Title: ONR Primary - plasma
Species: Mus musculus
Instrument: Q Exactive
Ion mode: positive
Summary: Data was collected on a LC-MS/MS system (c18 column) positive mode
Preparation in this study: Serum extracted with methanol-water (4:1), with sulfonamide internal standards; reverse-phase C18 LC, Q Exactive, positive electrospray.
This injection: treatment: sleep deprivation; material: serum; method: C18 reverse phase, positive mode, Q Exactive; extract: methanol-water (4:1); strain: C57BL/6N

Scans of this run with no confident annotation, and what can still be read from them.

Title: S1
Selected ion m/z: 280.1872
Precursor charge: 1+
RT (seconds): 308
55.0547 ... 89 <C4H7+>; 57.0703 ... 189 <C4H9+>; 67.0546 ... 521 <C5H7+>; 69.0702 ... 308 <C5H9+>; 71.0859 ... 409 <C5H11+>; 79.0544 ... 66 <C6H7+>; 81.0700 ... 987 <C6H9+>; 82.0734 ... 72
83.0856 ... 82 <C6H11+>; 84.9595 ... 126; 85.0651 ... 66 <C5H9O+>; 91.0542 ... 61 <C7H7+>; 93.0700 ... 250 <C7H9+>; 95.0490 ... 67 <C6H7O+>; 95.0856 ... 999 <C7H11+>; 97.0648 ... 66 <C6H9O+>
97.1011 ... 78 <C7H13+>; 99.0805 ... 320 <C6H11O+>; 105.0702 ... 128 <C8H9+>; 107.0493 ... 61 <C7H7O+>; 107.0855 ... 213 <C8H11+>; 109.1011 ... 370 <C8H13+>; 119.0854 ... 162 <C9H11+>; 121.1012 ... 239 <C9H13+>
123.1169 ... 289 <C9H15+>; 131.0855 ... 77 <C10H11+>; 135.1168 ... 178 <C10H15+>; 145.1005 ... 75 <C11H13+>; 147.1170 ... 229 <C11H15+>; 149.1325 ... 66 <C11H17+>; 161.1326 ... 91 <C12H17+>; 163.0751 ... 297
239.0102 ... 72; 260.1450 ... 142; 261.2214 ... 163; 280.1879 ... 772 <precursor>
ID: Ion C14H27NNaO3+, likely [M+Na]+ of C14H27NO3; structure open. This ion alone may not settle the call.

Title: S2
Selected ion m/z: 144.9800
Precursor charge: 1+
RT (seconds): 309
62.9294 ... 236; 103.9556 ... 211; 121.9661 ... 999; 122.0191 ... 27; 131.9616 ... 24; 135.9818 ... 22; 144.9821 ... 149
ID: Likely inorganic or metal-containing ion. This scan alone may not settle the call.

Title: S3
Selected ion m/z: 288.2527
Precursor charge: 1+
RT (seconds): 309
57.0704 ... 57 <C4H9+>; 71.0860 ... 30 <C5H11+>; 73.0286 ... 22; 84.9597 ... 31; 93.0702 ... 19; 98.0600 ... 19; 102.0549 ... 247 <C4H8NO2+>; 106.0864 ... 18
116.0706 ... 697 <C5H10NO2+>; 120.0650 ... 17; 141.0698 ... 20; 143.0858 ... 86; 159.1147 ... 15; 169.0660 ... 17; 187.0757 ... 57; 206.8858 ... 22
210.2211 ... 28 <C14H28N+>; 215.0712 ... 15; 224.8967 ... 75; 225.0800 ... 16; 242.9070 ... 78; 270.2431 ... 33 <C16H32NO2+>; 281.1620 ... 16; 288.2533 ... 999 <precursor>
ID: [M+H]+ of C16H33NO3; a weak lead is 2-(dodecylamino)-3-hydroxybutanoic acid, CCCCCCCCCCCCNC(C(=O)O)C(C)O or something close to it.
Possible structures for C16H33NO3 [M+H]+ (probability): 2-(dodecylamino)-3-hydroxybutanoic acid, CCCCCCCCCCCCNC(C(=O)O)C(C)O: 0.67; 4-[dodecyl(hydroxy)amino]butanoic acid, CCCCCCCCCCCCN(O)CCCC(=O)O: 0.03; CCCCCCCCCCCCCNC(CO)C(=O)O: 0.03; not listed: 0.27

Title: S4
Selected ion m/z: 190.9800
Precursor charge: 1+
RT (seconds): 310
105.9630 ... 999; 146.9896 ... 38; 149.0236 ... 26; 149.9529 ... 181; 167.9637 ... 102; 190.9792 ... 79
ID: Likely inorganic or metal-containing ion.

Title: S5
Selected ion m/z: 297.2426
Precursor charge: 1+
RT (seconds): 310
55.0547 ... 89 <C4H7+>; 57.0703 ... 86 <C4H9+>; 67.0546 ... 479 <C5H7+>; 69.0701 ... 251 <C5H9+>; 79.0544 ... 195 <C6H7+>; 81.0700 ... 509 <C6H9+>; 83.0857 ... 259 <C6H11+>; 84.9599 ... 373
93.0700 ... 320 <C7H9+>; 95.0855 ... 667 <C7H11+>; 97.0650 ... 90 <C6H9O+>; 97.1015 ... 181 <C7H13+>; 107.0855 ... 253 <C8H11+>; 109.1010 ... 318 <C8H13+>; 113.0959 ... 89 <C7H13O+>; 121.1013 ... 376 <C9H13+>
123.1169 ... 73 <C9H15+>; 125.0959 ... 67 <C8H13O+>; 133.1013 ... 85 <C10H13+>; 135.1168 ... 197 <C10H15+>; 137.1316 ... 131 <C10H17+>; 149.1326 ... 151 <C11H17+>; 158.9278 ... 207; 176.9380 ... 96
186.9226 ... 177; 204.9334 ... 165; 214.9175 ... 159; 219.1378 ... 270; 232.9281 ... 999; 243.2106 ... 66 <C18H27+>; 250.9386 ... 486; 255.9437 ... 410
261.2211 ... 87 <C18H29O+>; 273.9554 ... 78; 279.1950 ... 174; 279.2313 ... 437 <C18H31O2+>
ID: Composition C18H33O3+; not identified further.

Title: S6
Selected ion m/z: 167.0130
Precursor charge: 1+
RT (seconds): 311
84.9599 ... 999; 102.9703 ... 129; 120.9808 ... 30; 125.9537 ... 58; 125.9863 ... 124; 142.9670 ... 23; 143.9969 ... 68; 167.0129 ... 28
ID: Likely inorganic or metal-containing ion.

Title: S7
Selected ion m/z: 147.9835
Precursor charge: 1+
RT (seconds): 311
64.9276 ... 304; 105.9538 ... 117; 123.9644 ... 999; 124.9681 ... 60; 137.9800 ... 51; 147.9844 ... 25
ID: Likely inorganic or metal-containing ion.

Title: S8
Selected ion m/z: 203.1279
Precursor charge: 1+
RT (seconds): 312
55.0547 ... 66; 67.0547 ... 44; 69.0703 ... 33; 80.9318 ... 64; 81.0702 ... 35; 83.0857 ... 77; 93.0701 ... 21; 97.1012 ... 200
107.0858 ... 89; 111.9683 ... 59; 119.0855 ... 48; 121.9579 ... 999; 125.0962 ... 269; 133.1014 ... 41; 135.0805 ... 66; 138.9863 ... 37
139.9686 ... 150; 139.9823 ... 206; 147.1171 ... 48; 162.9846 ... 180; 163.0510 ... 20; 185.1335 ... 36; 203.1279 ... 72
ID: Composition C10H19O4+; not identified further. This scan alone may not settle the call. Much of the strong signal is not assigned to this ion.

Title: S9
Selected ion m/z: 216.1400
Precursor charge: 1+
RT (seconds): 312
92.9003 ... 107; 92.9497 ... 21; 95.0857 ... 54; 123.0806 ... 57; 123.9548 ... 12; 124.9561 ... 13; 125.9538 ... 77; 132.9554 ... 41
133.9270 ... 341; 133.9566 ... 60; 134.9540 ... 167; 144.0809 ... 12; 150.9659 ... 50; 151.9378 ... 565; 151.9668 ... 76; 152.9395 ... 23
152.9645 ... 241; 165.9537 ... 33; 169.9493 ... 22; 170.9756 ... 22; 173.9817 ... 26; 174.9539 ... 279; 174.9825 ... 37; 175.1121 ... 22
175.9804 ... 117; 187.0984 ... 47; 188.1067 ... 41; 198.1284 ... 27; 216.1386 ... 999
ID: Fragments with one fitting formula: 123.0806 C8H11O+, 95.0857 C7H11+. No formula scored well. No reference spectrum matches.

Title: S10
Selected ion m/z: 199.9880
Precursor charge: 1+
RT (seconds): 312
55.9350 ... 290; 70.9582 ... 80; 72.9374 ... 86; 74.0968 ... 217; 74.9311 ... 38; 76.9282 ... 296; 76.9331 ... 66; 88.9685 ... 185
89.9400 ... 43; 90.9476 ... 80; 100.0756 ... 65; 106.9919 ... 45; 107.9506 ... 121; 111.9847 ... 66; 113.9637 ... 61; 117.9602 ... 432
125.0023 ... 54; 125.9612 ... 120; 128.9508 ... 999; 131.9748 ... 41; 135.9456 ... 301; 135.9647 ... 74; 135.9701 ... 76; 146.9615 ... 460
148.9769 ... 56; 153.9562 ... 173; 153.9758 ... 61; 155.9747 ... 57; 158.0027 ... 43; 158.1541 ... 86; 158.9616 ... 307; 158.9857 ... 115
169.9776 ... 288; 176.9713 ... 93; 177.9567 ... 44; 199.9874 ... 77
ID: Likely inorganic or metal-containing ion.

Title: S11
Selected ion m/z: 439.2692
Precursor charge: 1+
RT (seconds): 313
67.0546 ... 52 <C5H7+>; 81.0702 ... 55 <C6H9+>; 83.0496 ... 57 <C5H7O+>; 107.0851 ... 45 <C8H11+>; 109.1012 ... 46 <C8H13+>; 129.0548 ... 87 <C6H9O3+>; 131.0851 ... 51 <C10H11+>; 133.1015 ... 51 <C10H13+>
135.0811 ... 42 <C9H11O+>; 145.1017 ... 49 <C11H13+>; 159.1171 ... 84 <C12H15+>; 161.1333 ... 51 <C12H17+>; 173.1328 ... 254 <C13H17+>; 177.1275 ... 80 <C12H17O+>; 191.0653 ... 41; 239.1804 ... 98 <C18H23+>
247.2053 ... 72 <C17H27O+>; 257.1896 ... 189 <C18H25O+>; 275.2006 ... 999 <C18H27O2+>; 276.1992 ... 58; 293.2115 ... 172 <C18H29O3+>; 439.2668 ... 67 <precursor>
ID: Tentative composition C24H39O7+.

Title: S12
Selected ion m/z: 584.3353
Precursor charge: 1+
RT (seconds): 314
60.0813 ... 58 <C3H10N+>; 86.0966 ... 225 <C5H12N+>; 89.0598 ... 28; 104.1071 ... 903 <C5H14NO+>; 125.0000 ... 75 <C2H6O4P+>; 184.0735 ... 999 <C5H15NO4P+>; 548.3196 ... 31; 566.3223 ... 90 <C30H49NO7P+>
ID: Tentatively the lipid LPC 22:6;O (C30H50NO8P, [M+H]+).

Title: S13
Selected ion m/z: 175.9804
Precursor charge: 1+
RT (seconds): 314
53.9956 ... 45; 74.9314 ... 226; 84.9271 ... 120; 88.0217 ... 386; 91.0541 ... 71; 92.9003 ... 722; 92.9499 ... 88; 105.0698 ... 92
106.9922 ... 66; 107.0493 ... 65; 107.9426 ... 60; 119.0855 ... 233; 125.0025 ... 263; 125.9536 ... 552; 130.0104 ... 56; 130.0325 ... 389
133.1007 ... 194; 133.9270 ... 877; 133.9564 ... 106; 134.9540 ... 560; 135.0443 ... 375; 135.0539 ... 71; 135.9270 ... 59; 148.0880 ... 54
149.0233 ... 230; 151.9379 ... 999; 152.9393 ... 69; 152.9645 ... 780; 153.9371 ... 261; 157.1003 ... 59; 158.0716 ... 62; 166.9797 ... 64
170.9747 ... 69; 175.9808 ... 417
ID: Likely inorganic or metal-containing ion.

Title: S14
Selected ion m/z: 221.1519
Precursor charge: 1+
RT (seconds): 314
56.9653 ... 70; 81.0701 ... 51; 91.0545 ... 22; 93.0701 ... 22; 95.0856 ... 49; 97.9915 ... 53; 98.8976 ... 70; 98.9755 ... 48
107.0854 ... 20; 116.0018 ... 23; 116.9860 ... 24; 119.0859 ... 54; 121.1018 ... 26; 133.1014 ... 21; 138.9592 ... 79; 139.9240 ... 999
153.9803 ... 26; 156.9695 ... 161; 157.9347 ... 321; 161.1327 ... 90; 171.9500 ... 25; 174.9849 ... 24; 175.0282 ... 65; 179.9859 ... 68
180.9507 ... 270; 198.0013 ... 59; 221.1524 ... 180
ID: Fragments with one fitting formula: 161.1327 C12H17+, 81.0701 C6H9+. No formula scored well. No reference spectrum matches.

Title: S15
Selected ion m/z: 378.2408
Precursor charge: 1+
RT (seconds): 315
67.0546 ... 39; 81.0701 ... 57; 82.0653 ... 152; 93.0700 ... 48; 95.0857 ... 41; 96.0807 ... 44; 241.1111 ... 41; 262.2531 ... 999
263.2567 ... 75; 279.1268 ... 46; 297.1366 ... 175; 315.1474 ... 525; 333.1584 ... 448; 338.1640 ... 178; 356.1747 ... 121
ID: Tentative composition C18H37NO5P+. Much of the strong signal is not assigned to this ion.

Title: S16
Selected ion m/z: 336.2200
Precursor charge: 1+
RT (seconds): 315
84.9597 ... 26; 120.0115 ... 82 <C3H6NO2S+>; 138.0221 ... 999 <C3H8NO3S+>; 336.2212 ... 164 <precursor>
ID: Tentative composition C16H34NO4S+.
Possible structures for C16H33NO4S [M+H]+ (probability): 2-(3-oxotetradecylamino)ethanesulfonic acid, CCCCCCCCCCCC(=O)CCNCCS(=O)(=O)O: 0.45; not listed: 0.55
